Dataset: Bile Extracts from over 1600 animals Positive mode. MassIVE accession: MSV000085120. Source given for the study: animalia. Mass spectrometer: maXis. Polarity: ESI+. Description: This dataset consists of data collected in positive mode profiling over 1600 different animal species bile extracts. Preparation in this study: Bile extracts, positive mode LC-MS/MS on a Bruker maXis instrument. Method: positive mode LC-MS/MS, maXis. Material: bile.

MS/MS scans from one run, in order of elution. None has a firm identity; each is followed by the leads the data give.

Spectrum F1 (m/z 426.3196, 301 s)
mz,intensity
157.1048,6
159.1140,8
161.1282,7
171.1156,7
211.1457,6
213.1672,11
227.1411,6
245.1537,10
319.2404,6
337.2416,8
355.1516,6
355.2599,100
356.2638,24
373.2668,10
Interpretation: [M+NH4]+ of C24H40O5; probably cholic acid, CC(CCC(=O)O)C1CCC2C3C(O)CC4CC(O)CCC4(C)C3CC(O)C12C or a near isomer.
Peak assignments: 355.2599 C24H35O2+; 227.1411 C16H19O+; 211.1457 C16H19+; 171.1156 C13H15+; 159.1140 C12H15+
Structure candidates for C24H40O5 [M+NH4]+, most likely first: cholic acid, CC(CCC(=O)O)C1CCC2C3C(O)CC4CC(O)CCC4(C)C3CC(O)C12C (28%); 1beta,3alpha,7alpha-Trihydroxy-5beta-cholan-24-oic Acid, CC(CCC(=O)O)C1CCC2C3C(O)CC4CC(O)CC(O)C4(C)C3CCC12C (5%); not listed (67%)

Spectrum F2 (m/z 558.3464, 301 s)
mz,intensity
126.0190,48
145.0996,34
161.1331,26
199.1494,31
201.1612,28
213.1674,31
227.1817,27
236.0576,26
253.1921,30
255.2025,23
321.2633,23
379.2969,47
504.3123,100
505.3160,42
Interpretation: Likely formula C29H51NO7S ([M+H]+, ion C29H52NO7S+).
Peak assignments: 504.3123 C29H46NO4S+; 253.1921 C19H25+; 236.0576 C8H14NO5S+; 227.1817 C14H27S+; 213.1674 C13H25S+; 201.1612 C15H21+; 199.1494 C12H23S+; 161.1331 C9H21S+; 145.0996 C11H13+; 126.0190 C5H4NO3+
Structure candidates for C29H51NO7S [M+H]+, most likely first: CC(CCCC(C)C1CCC2C3C(O)CC4CC(O)CCC4(C)C3CC(O)C12C)C(=O)NCCS(=O)(=O)O (40%); CC(CCCC(C)C1CCC2C3C(O)CC4CC(O)CC(O)C4(C)C3CCC12C)C(=O)NCCS(=O)(=O)O (6%); not listed (54%)

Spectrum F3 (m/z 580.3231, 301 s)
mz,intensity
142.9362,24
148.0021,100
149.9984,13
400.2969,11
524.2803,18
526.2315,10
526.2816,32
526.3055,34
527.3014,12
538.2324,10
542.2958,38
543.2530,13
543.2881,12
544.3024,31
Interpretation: Likely formula C29H51NO7S ([M+Na]+, ion C29H51NNaO7S+). A better scan would help confirm this.

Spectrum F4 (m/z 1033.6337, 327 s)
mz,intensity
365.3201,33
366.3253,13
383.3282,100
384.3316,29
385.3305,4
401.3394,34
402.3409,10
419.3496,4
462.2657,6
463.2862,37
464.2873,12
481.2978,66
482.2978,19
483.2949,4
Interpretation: Best ion formula, uncertain: C54H97O14S2+.

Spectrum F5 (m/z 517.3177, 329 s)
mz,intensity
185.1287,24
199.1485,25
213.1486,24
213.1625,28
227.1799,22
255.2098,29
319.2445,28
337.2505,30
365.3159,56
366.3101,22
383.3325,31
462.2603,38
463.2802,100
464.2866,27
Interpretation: Best ion formula, uncertain: C27H49O7S+. Class: Steroids and steroid derivatives.
Peak assignments: 463.2802 C27H43O4S+; 383.3325 C24H47OS+; 213.1625 C16H21+; 213.1486 C12H21O3+

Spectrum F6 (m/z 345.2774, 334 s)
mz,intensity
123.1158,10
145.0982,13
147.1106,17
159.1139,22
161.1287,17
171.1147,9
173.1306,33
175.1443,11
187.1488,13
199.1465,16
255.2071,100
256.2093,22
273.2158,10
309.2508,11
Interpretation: Best ion formula, uncertain: C23H37O2+. A better scan would help confirm this.
Peak assignments: 255.2071 C19H27+; 199.1465 C15H19+; 173.1306 C13H17+; 171.1147 C13H15+; 159.1139 C12H15+; 123.1158 C9H15+

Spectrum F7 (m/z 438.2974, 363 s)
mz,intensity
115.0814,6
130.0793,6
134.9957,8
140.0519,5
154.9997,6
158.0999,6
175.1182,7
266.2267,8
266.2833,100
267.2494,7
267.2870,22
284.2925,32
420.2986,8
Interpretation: A weak lead: LPE O-16:1, C21H44NO6P, [M+H]+. A better scan would help confirm this.
Peak assignments: 284.2925 C18H38NO+; 266.2833 C18H36N+

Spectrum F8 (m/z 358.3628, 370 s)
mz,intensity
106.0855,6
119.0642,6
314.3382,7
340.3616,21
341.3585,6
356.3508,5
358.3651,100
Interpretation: The ion is C22H48NO2+. A better scan would help confirm this.

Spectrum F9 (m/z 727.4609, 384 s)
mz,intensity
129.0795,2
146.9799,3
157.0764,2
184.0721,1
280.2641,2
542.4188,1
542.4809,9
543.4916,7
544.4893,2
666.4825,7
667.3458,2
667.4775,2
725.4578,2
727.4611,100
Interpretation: Best ion formula, uncertain: C37H68NaO12+. This ion alone may not settle the call.

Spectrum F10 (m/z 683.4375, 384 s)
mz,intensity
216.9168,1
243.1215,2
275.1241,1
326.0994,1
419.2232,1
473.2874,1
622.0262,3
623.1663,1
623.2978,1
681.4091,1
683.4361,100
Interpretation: Best ion formula, uncertain: C35H64NaO11+. This ion alone may not settle the call.

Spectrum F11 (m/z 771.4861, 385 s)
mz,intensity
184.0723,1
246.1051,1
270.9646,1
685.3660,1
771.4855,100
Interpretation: A weak lead: PS 34:5, C40H68NO10P, [M+NH4]+.
Peak assignments: 771.4855 precursor; 184.0723 C5H15NO4P+

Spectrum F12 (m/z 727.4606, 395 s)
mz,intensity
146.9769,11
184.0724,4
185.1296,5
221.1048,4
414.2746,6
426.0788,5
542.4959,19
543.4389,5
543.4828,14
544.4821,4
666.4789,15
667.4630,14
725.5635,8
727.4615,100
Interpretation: Tentatively CCCCCCCCCc1ccc(OCCOCCOCCOCCOCCOCCOCCOCCOCCOCCOCCO)cc1 (C37H68O12, [M+Na]+). This ion alone may not settle the call.
Peak assignments: 727.4615 precursor; 667.4630 C34H67O12+

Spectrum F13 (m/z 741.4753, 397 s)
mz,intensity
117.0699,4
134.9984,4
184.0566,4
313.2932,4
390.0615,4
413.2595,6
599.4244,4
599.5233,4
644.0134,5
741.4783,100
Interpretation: Best ion formula, uncertain: C38H70NaO12+. This ion alone may not settle the call.

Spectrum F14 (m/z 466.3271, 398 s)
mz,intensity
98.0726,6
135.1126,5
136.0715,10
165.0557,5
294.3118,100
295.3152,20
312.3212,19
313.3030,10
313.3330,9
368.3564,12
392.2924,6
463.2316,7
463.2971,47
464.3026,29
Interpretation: The ion is C23H49NO6P+. A better scan would help confirm this.
Peak assignments: 392.2924 C20H43NO4P+; 312.3212 C20H42NO+; 294.3118 C20H40N+

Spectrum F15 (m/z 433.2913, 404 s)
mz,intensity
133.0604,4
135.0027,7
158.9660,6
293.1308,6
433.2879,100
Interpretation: Likely formula C24H42O5 ([M+Na]+, ion C24H42NaO5+). This ion alone may not settle the call.
Peak assignments: 433.2879 precursor; 293.1308 C14H22NaO5+; 135.0027 C5H4NaO3+; 133.0604 C7H10NaO+

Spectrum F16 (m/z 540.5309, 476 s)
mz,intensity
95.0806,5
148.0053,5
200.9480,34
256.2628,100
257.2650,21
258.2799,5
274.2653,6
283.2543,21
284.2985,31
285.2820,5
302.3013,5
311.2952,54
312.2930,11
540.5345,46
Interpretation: Best ion formula, uncertain: C34H70NO3+. A better scan would help confirm this.
Peak assignments: 540.5345 precursor; 311.2952 C20H39O2+; 302.3013 C18H40NO2+; 256.2628 C16H34NO+

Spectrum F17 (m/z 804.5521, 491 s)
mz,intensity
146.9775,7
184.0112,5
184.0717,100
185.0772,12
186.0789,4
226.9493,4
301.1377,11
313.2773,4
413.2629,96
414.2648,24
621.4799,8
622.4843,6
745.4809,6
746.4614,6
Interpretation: Likely the lipid PC 38:7 (C46H78NO8P, [M+H]+). A better scan would help confirm this.
Peak assignments: 745.4809 C43H70O8P+; 301.1377 C11H26O7P+; 184.0717 C5H15NO4P+

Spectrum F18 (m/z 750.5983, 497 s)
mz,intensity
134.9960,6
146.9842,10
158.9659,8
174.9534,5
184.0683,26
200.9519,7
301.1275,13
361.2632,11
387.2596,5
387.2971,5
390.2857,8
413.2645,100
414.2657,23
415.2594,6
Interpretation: Best ion formula, uncertain: C41H82NO10+. What was isolated is the M+2 isotope of that ion.

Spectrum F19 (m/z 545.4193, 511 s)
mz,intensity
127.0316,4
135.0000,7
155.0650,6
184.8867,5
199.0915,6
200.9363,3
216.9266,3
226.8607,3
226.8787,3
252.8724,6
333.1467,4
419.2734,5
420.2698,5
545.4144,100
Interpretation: Best ion formula, uncertain: C32H58NaO5+. A better scan would help confirm this.

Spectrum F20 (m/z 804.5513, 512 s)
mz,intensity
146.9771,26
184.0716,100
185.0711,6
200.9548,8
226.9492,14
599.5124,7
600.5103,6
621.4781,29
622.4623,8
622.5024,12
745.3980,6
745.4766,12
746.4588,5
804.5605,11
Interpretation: Likely the lipid PC 38:7 (C46H78NO8P, [M+H]+).
Peak assignments: 745.4766 C43H70O8P+; 184.0716 C5H15NO4P+

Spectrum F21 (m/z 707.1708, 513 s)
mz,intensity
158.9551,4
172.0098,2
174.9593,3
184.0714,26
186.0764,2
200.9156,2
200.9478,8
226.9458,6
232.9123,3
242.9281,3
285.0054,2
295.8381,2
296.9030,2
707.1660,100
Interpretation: Likely siloxane background ion. A better scan would help confirm this.

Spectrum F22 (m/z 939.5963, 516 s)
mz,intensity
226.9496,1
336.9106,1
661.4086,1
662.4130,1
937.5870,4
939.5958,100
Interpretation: Best ion formula, uncertain: C51H88O13P+. A better scan would help confirm this.

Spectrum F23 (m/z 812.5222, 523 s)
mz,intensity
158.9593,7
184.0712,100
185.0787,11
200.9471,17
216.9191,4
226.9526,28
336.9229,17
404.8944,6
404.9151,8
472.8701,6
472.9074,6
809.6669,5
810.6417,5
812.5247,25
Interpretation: Best ion formula, uncertain: C47H75NO8P+. A better scan would help confirm this.
Peak assignments: 812.5247 precursor; 185.0787 C9H13O4+; 184.0712 C5H15NO4P+

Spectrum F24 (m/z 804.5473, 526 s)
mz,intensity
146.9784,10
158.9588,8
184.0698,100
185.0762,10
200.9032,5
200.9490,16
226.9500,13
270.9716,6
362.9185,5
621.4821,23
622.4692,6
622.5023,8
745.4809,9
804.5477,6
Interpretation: Best ion formula, uncertain: C46H79NO8P+.
Peak assignments: 804.5477 precursor; 745.4809 C43H70O8P+

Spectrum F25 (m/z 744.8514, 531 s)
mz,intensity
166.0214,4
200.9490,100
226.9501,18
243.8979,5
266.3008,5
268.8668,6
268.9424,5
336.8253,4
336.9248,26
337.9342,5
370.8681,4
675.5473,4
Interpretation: Likely salt cluster ion: C8H13O22PNa11+.

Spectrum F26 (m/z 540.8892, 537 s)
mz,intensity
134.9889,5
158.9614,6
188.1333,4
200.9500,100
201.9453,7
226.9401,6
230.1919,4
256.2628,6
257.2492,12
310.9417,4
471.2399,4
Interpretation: Likely inorganic or metal-containing ion.

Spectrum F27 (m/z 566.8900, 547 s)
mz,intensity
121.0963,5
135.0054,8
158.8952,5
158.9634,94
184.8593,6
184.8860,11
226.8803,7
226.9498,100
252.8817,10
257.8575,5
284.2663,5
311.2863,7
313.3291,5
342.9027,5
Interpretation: Likely inorganic or metal-containing ion. A better scan would help confirm this.

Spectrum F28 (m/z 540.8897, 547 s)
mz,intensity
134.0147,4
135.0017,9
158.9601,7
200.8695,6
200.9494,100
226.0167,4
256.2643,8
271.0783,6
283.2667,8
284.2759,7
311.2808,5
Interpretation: Likely inorganic or metal-containing ion.

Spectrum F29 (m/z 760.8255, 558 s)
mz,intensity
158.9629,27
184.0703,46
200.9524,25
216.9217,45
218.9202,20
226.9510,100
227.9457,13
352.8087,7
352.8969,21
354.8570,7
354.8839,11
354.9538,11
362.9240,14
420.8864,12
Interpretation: Likely salt cluster ion: C10H10O20ClNa12+.
